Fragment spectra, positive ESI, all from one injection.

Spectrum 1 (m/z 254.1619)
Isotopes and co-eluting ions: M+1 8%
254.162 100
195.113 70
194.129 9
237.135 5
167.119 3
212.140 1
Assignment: Tentatively Verpacamide A, NC(N)=NCCCC1NC(=O)C2CCCN2C1=O or a related isomer (C11H19N5O2, [M+H]+). Class: Carboxylic acids and derivatives. Observed at 6.7 min. CE 30.
Peak assignments: 254.162 C11H20N5O2+ precursor | 237.135 C11H17N4O2+ loss of NH3 | 195.113 C10H15N2O2+ loss of CH5N3 | 194.129 C10H16N3O+ loss of CH4N2O | 167.119 C9H15N2O+ loss of C2H5N3O
Ranked candidates for C11H19N5O2 [M+H]+: Verpacamide A, NC(N)=NCCCC1NC(=O)C2CCCN2C1=O 0.60 | something else 0.40

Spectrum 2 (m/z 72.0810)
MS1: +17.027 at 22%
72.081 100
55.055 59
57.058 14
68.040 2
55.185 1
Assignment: Composition C4H10N+; not identified further. Observed at 6.7 min. CE 30.
Peak assignments: 72.081 C4H10N+ precursor | 55.055 C4H7+ loss of NH3

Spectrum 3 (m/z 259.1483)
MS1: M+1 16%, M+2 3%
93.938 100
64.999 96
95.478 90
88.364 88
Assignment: Composition C12H23N2O2S+; not identified further. A better scan would help confirm this. Observed at 6.7 min. CE 30.

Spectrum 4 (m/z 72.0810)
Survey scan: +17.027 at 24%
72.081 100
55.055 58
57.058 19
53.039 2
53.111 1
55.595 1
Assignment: Composition C4H10N+; not identified further. Observed at 6.7 min. CE 30.
Peak assignments: 72.081 C4H10N+ precursor | 55.055 C4H7+ loss of NH3

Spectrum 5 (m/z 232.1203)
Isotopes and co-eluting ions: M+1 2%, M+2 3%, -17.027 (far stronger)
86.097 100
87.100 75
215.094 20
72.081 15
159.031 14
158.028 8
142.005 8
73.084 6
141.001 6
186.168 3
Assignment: Mass differences fit NH3 to 215.094. By mass alone: 86.097 C5H12N+, 72.081 C4H10N+. Possible markers: 86.097 (leucine or isoleucine immonium). Observed at 6.8 min. CE 30.

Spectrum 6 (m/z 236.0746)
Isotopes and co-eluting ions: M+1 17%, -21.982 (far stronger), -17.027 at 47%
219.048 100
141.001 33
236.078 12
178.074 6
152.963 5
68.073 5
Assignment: Tentative composition C12H14NO2S+. Observed at 6.7 min. CE 30.
Peak assignments: 219.048 C12H11O2S+ loss of NH3 | 141.001 C6H5O2S+ loss of C6H9N

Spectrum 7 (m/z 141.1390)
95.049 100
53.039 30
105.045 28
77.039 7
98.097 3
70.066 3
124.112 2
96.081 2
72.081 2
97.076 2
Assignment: Ion C8H17N2+, likely [M+H]+ of C8H16N2; structure open. Some main peaks are unassigned, so the spectrum may be mixed. The spectrum may be mixed. Observed at 6.8 min. CE 30.

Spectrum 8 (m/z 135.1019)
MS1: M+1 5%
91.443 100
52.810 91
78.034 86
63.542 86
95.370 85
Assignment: Composition C6H15O3+; not identified further. A better scan would help confirm this. Some main peaks are unassigned, so the spectrum may be mixed. Observed at 6.7 min. CE 30.

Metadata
Species: Homo sapiens
Instrument: Thermo Q Exactive Plus Orbitrap
Method: HILIC, positive mode
Material: jejunum lumen supernatant
Time: time point 7
This injection: factor: Time point 7
Study: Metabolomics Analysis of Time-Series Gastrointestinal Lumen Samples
